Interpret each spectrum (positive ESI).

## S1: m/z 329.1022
107.0492,441 "C7H7O+"
123.0440,9999 "C7H7O2+"
137.0234,6752 "C7H5O3+"
147.0434,503 "C9H7O2+"
161.0594,402 "C10H9O2+"
189.0543,724 "C11H9O3+"
191.0703,447 "C11H11O3+"
299.0917,820 "C17H15O5+"
329.0981,2175 "C18H17O6+ (precursor)"
Assignment: Ion formula probably C18H17O6+. Elutes at 2.3 min.

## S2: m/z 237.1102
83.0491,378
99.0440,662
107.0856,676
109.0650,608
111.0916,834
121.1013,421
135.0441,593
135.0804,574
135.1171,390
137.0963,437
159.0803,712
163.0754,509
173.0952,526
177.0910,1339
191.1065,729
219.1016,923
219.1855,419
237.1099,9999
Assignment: Precursor loses CH2O2 + H2O to 173.0952. Fragments with one fitting formula: 137.0963 C9H13O+, 135.1171 C10H15+, 135.0804 C9H11O+, 111.0916 C6H11N2+, 109.0650 C7H9O+, 107.0856 C8H11+, 99.0440 C5H7O2+, 83.0491 C5H7O+. No formula scored well. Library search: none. Elutes at 2.4 min.

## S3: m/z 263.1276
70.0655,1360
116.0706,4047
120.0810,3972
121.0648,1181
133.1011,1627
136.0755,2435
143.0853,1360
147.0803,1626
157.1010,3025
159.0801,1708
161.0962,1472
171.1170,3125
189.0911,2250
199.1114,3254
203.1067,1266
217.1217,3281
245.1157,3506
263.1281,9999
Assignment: Precursor loses CH2O2 to 217.1217, C2H4O2 to 203.1067, CH2O2 + H2O to 199.1114. Fragments with one fitting formula: 171.1170 C13H15+, 157.1010 C12H13+, 143.0853 C11H11+, 133.1011 C10H13+, 121.0648 C8H9O+, 120.0810 C8H10N+, 116.0706 C5H10NO2+, 70.0655 C4H8N+. Commonly read as 120.0810 (phenylalanine immonium), 70.0655 (proline immonium), though other structures fit. No formula scored well. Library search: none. Elutes at 2.3 min.

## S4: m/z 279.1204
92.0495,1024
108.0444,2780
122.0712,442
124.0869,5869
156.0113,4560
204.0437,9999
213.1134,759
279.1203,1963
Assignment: Ion formula probably C13H20NaO5+. Another ion of the same compound would help confirm this. Some main peaks are unassigned, so the spectrum may be mixed. Elutes at 2.4 min.

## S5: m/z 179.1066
81.0702,639 "C6H9+"
91.0542,1186 "C7H7+"
93.0698,745 "C7H9+"
95.0491,693 "C6H7O+"
95.0852,553 "C7H11+"
105.0699,2173 "C8H9+"
107.0852,592 "C8H11+"
109.0649,635 "C7H9O+"
109.1014,728 "C8H13+"
119.0855,2717 "C9H11+"
133.1012,9999 "C10H13+"
137.0961,866 "C9H13O+"
143.0849,515 "C11H11+"
147.0441,1191
151.1118,1330 "C10H15O+"
161.0962,1800 "C11H13O+"
164.0399,1875
179.1064,3523 "C11H15O2+ (precursor)"
Assignment: Likely formula C11H14O2 ([M+H]+, ion C11H15O2+). Elutes at 2.3 min.
Structure candidates, most likely first: Loliolide, CC1(C)CC(O)CC2(C)OC(=O)C=C12 as [M+H-H2O]+, p=0.19 | 4a,7-dimethyl-6,8a-dihydro-5H-chromen-2-one, CC1=CC2OC(=O)C=CC2(C)CC1 as [M+H]+, p=0.04 | not listed, p=0.77

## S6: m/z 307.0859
65.0390,387 "C5H5+"
93.0336,467 "C6H5O+"
95.9027,277
108.0442,332 "C6H6NO+"
120.0445,777 "C7H6NO+"
122.0712,347 "C6H8N3+"
123.0792,1363 "C6H9N3+•"
124.0868,3982 "C6H10N3+"
136.0393,1011 "C7H6NO2+"
136.9017,297
148.0504,1099 "C7H6N3O+"
179.0681,318
184.0057,2568 "C7H6NO3S+"
188.8971,267
204.0437,4484 "C6H10N3O3S+"
241.1082,1468 "C13H13N4O+"
289.1418,1003
307.0854,9999 "C13H15N4O3S+ (precursor)"
Assignment: Likely Cc1cc(C)nc(NS(=O)(=O)c2ccc(NC=O)cc2)n1 (C13H14N4O3S, [M+H]+). Likely class: Benzene and substituted derivatives. Elutes at 2.4 min.
Structure candidates for C13H14N4O3S [M+H]+, most likely first: Cc1cc(C)nc(NS(=O)(=O)c2ccc(NC=O)cc2)n1, p=0.72 | not listed, p=0.28

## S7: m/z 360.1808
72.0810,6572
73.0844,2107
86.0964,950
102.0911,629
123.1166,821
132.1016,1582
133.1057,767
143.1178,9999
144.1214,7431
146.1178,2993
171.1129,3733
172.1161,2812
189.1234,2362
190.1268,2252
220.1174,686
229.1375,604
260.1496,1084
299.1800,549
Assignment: Ion formula probably C20H26NO5+. A better scan would help confirm this. Some main peaks are unassigned, so the spectrum may be mixed. Elutes at 2.4 min.

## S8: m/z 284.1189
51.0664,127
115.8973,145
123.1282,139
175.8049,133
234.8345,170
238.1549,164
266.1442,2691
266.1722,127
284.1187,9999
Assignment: Ion formula probably C14H19N3NaS+. Elutes at 2.4 min.

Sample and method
Source given for the study: environmental samples
Acquired on: Q Exactive
Run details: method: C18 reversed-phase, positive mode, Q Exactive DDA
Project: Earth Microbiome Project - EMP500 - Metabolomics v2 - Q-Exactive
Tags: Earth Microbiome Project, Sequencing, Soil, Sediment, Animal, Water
